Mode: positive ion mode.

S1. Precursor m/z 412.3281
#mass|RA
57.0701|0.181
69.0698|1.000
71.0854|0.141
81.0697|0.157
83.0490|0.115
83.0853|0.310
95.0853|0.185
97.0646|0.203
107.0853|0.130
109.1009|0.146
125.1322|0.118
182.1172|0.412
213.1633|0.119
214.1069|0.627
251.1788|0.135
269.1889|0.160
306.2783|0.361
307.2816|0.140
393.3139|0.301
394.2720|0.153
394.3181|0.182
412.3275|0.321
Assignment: Tentative composition C28H43O2+. The selected precursor is its M+1 isotope peak. Elutes at 7.8 min.

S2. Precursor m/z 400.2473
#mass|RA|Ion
69.0698|0.195|C5H9+
81.0697|0.225|C6H9+
84.0442|0.127|C4H6NO+
93.0697|0.171|C7H9+
95.0853|0.207|C7H11+
105.0697|0.292|C8H9+
107.0853|0.283|C8H11+
109.1010|0.199|C8H13+
119.0853|0.130|C9H11+
121.1009|0.157|
123.0802|0.488|C8H11O+
133.1010|0.137|C10H13+
145.1009|0.350|C11H13+
159.1165|0.266|C12H15+
163.1478|0.117|C12H19+
178.0859|0.172|C10H12NO2+
188.0550|0.126|
195.0648|0.584|C10H11O4+
196.0964|0.377|C10H14NO3+
201.1634|1.000|C15H21+
382.2347|0.183|
400.2438|0.337|C24H34NO4+ precursor
Assignment: Ion C24H34NO4+, likely [M+H]+ of C24H33NO4; structure open. Elutes at 8.1 min.
Chance of each structure for C24H33NO4 [M+H]+: Altersetin, CC=CC=CC1C=CC2CC(C)CCC2C1(C)C(O)=C1C(=O)NC(C(C)O)C1=O, p=0.30; CC=CC=CC1C=CC2CC(C)CCC2C1(C)C(O)=C1C(=O)C(CO)N(C)C1=O, p=0.19; none of these, p=0.51

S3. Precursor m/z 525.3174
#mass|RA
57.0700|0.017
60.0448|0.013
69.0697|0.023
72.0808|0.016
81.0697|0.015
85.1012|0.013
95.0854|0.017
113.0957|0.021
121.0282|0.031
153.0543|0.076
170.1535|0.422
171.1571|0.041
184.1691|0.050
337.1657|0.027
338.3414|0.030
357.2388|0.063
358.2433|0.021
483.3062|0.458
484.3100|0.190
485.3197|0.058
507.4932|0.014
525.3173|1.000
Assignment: Tentative composition C30H46NaO6+. Elutes at 8.2 min.

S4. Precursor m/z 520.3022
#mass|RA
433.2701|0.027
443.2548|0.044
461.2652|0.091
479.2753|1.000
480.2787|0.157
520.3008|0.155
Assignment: Formula candidates: C25H47NO8P+ (79% of fragment height). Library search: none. Elutes at 8.2 min.

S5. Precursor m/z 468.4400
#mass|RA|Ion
57.0701|0.048|C4H9+
62.0602|0.217|C2H8NO+
67.0543|0.018|
69.0699|0.041|C5H9+
75.0440|0.040|C3H7O2+
81.0697|0.042|C6H9+
83.0854|0.036|C6H11+
84.0806|0.041|C5H10N+
85.0647|0.080|C5H9O+
95.0854|0.022|
102.0912|0.204|C5H12NO+
123.1166|0.062|C9H15+
128.1066|0.017|
188.0704|0.018|
189.0906|0.026|
311.2937|0.461|C20H39O2+
312.2970|0.056|
328.3203|0.112|C20H42NO2+
368.3513|0.718|C23H46NO2+
369.3546|0.104|
409.3091|0.025|
468.4400|1.000|C29H58NO3+ precursor
Assignment: Likely CCCCCCCCCCCCCCCCCC(=O)OCCN1C(C)(C)CC(O)CC1(C)C or a close isomer (C29H57NO3, [M+H]+). Elutes at 8.3 min.
Chance of each structure for C29H57NO3 [M+H]+: CCCCCCCCCCCCCCCCCC(=O)OCCN1C(C)(C)CC(O)CC1(C)C, p=0.71; none of these, p=0.29

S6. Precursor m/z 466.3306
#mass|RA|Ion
57.0701|0.197|C4H9+
69.0699|1.000|C5H9+
81.0698|0.150|C6H9+
83.0854|0.313|C6H11+
95.0854|0.116|C7H11+
107.0854|0.084|C8H11+
109.1010|0.074|C8H13+
121.0646|0.228|C8H9O+
125.1323|0.142|C9H17+
149.0958|0.076|C10H13O+
189.0907|0.299|C12H13O2+
203.1064|0.119|C13H15O2+
213.1272|0.077|C15H17O+
229.1220|0.103|C15H17O2+
231.1375|0.099|C15H19O2+
241.1581|0.080|C17H21O+
283.1687|0.312|C19H23O2+
301.1790|0.114|C19H25O3+
407.2935|0.344|C28H39O2+ (C2H5NO lost)
408.2968|0.073|
425.3040|0.762|C28H41O3+ (C2H3N lost)
426.3073|0.157|
Assignment: Tentative composition C30H44NO3+. This ion alone may not settle the call. Elutes at 8.3 min.

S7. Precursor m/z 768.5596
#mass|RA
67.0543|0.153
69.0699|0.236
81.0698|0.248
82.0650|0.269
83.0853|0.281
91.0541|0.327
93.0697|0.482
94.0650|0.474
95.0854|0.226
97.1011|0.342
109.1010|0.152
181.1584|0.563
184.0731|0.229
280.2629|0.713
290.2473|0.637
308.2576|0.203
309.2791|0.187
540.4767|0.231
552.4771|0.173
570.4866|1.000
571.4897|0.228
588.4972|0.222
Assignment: Neutral losses: C6H12O6 to 588.4972. By mass alone: 109.1010 C8H13+, 97.1011 C7H13+, 95.0854 C7H11+, 94.0650 C6H8N+, 93.0697 C7H9+, 91.0541 C7H7+, 83.0853 C6H11+, 82.0650 C5H8N+, 81.0698 C6H9+, 69.0699 C5H9+, 67.0543 C5H7+. Commonly read as 91.0541 (benzyl or tropylium), though other structures fit. Formula: undetermined. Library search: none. Elutes at 8.4 min.

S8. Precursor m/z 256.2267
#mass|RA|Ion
57.0701|0.324|C4H9+
67.0542|0.424|C5H7+
69.0698|0.725|C5H9+
81.0698|0.755|C6H9+
83.0853|0.660|C6H11+
95.0853|1.000|C7H11+
97.1011|0.580|C7H13+
107.0854|0.288|C8H11+
109.1010|0.659|C8H13+
111.1166|0.406|C8H15+
121.1009|0.439|
123.1163|0.315|C9H15+
147.1165|0.433|
183.0203|0.444|
201.0905|0.353|
203.1787|0.515|C15H23+ (2 H2O + NH3 lost)
211.0748|0.458|
221.1899|0.291|C15H25O+ (H2O + NH3 lost)
229.0854|0.542|
239.0463|0.614|
239.0699|0.332|
239.1790|0.322|
Assignment: Ion C15H30NO2+, likely [M+NH4]+ of C15H26O2; structure open. Elutes at 8.4 min.

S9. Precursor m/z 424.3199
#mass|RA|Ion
57.0701|0.068|C4H9+
69.0698|0.334|C5H9+
81.0697|0.417|C6H9+
83.0853|0.127|C6H11+
86.0962|0.130|C5H12N+
95.0853|0.106|C7H11+
107.0853|0.089|C8H11+
109.1009|0.083|C8H13+
119.0853|0.078|C9H11+
121.1009|0.097|
123.1166|0.059|C9H15+
133.1010|0.075|C10H13+
135.1165|0.060|C10H15+
158.0597|0.489|C10H8NO+
177.1635|0.062|C13H21+
187.1478|0.123|C14H19+
220.1691|1.000|C14H22NO+
221.1726|0.088|
314.2110|0.086|C20H28NO2+
406.3134|0.334|
407.3181|0.071|
424.3225|0.778|C28H42NO2+ precursor
Assignment: Ion C28H42NO2+, likely [M+H]+ of C28H41NO2; structure open. Elutes at 8.5 min.
Chance of each structure for C28H41NO2 [M+H]+: CC1=CC2C3C(C=CC4C(C)CC(C)CC43C)C(=O)C23C(=O)NC(CC(C)C)C3C1C (in silico), p=0.16; none of these, p=0.84

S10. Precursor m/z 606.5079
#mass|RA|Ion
55.0544|0.257|C4H7+
57.0701|0.429|C4H9+
67.0542|0.328|C5H7+
69.0698|0.521|C5H9+
71.0855|0.322|C5H11+
81.0698|0.554|C6H9+
82.0649|0.400|C5H8N+
83.0853|0.522|C6H11+
91.0540|0.416|C7H7+
93.0697|0.728|C7H9+
94.0650|0.502|C6H8N+
95.0854|0.564|C7H11+
97.1010|0.606|C7H13+
105.0697|0.245|C8H9+
107.0855|0.304|C8H11+
109.1010|0.394|C8H13+
181.1581|0.632|C12H21O+
280.2629|0.793|C18H34NO+
290.2470|0.551|C19H32NO+
540.4758|0.356|C36H62NO2+ (CH6O3 lost)
570.4872|1.000|C37H64NO3+ (2 H2O lost)
588.4982|0.269|C37H66NO4+ (H2O lost)
Assignment: Tentative composition C37H68NO5+. Elutes at 8.5 min.

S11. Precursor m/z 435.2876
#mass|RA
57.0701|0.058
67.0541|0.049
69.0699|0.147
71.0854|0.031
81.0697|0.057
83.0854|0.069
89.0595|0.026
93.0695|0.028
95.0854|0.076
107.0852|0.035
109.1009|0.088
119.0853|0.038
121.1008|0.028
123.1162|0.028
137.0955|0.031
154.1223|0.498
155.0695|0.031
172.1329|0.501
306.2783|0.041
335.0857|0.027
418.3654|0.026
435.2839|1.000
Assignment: By mass alone: 172.1329 C9H18NO2+, 155.0695 C8H11O3+, 154.1223 C9H16NO+, 137.0955 C9H13O+, 123.1162 C9H15+, 119.0853 C9H11+, 109.1009 C8H13+, 107.0852 C8H11+, 95.0854 C7H11+, 93.0695 C7H9+, 89.0595 C4H9O2+, 83.0854 C6H11+, 81.0697 C6H9+, 71.0854 C5H11+, 69.0699 C5H9+, 67.0541 C5H7+, 57.0701 C4H9+. Formula candidates: C21H43N2O5S+ (94% of fragment height). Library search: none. Elutes at 8.5 min.

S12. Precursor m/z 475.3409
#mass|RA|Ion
57.0701|0.200|C4H9+
69.0698|1.000|C5H9+
81.0698|0.147|C6H9+
83.0854|0.272|C6H11+
93.0698|0.102|C7H9+
95.0854|0.180|C7H11+
107.0853|0.103|C8H11+
109.1012|0.103|C8H13+
125.1322|0.133|C9H17+
133.1011|0.115|C10H13+
143.0701|0.208|C7H11O3+
149.1322|0.150|C11H17+
304.2616|0.111|
309.2784|0.217|C20H37O2+
315.2303|0.258|C21H31O2+
362.1862|0.131|
407.2949|0.161|C28H39O2+ (CH8O3 lost)
425.3029|0.172|C28H41O3+ (CH6O2 lost)
433.3077|0.709|
434.3136|0.416|
435.2814|0.171|
457.3280|0.242|
Assignment: Tentative composition C29H47O5+. Elutes at 8.6 min.

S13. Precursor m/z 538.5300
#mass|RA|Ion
57.0701|0.031|
69.0699|0.020|
71.0854|0.044|C5H11+
72.0806|0.028|
99.0801|0.026|
156.1380|0.777|C9H18NO+
157.1414|0.035|
170.1536|0.141|C10H20NO+
184.1693|0.192|C11H22NO+
191.1063|0.038|C12H15O2+
208.1327|0.031|C12H18NO2+
236.1276|0.212|
254.1383|0.109|
278.1383|0.043|
282.2785|0.051|C18H36NO+
296.1487|0.070|
366.2641|0.037|
366.3722|0.068|C24H48NO+
408.2730|0.032|
520.5188|0.029|
521.5007|0.023|
538.5296|1.000|C33H68N3O2+ precursor
Assignment: Ion C33H68N3O2+, likely [M+H]+ of C33H67N3O2; structure open. Class: Fatty Acyls. Elutes at 8.7 min.

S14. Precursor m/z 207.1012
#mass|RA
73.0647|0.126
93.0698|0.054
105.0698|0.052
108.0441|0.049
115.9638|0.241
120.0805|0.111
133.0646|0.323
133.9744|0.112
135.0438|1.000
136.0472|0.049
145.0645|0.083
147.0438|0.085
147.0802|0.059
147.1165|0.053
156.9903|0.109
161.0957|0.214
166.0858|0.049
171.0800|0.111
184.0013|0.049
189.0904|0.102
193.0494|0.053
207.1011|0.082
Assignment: Neutral losses: H2O to 189.0904, 2 H2O to 171.0800, CH2O2 to 161.0957. Formula candidates: C12H15O3+ (66% of fragment height). Assuming C12H15O3+: peaks explained: 189.0904 C12H13O2+, 171.0800 C12H11O+, 161.0957 C11H13O+, 147.0802 C10H11O+, 147.0438 C9H7O2+, 145.0645 C10H9O+, 135.0438 C8H7O2+, 133.0646 C9H9O+, 105.0698 C8H9+, 93.0698 C7H9+, 73.0647 C4H9O+. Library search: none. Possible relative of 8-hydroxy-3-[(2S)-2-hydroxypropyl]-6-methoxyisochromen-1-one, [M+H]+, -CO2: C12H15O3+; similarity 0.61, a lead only. Elutes at 8.9 min.

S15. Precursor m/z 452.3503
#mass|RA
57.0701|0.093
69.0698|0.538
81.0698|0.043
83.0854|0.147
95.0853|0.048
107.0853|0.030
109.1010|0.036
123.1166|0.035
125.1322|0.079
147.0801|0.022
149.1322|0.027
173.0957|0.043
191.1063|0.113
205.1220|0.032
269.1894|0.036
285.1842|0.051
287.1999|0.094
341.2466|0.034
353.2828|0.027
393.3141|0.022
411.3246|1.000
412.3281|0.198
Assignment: By mass alone: 125.1322 C9H17+, 83.0854 C6H11+, 69.0698 C5H9+, 57.0701 C4H9+. Formula candidates: C30H46NO2+ (93% of fragment height). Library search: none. Elutes at 9.0 min.

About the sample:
Species: Alternaria
Mass spectrometer: Q Exactive
Method: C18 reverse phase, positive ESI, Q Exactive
Extract: ethyl acetate
Time: 3 weeks
Material: fungal culture extract
Data set: Chemical and Genetic Fungal Diversity
Keywords: LCMS, ALTERNARIA
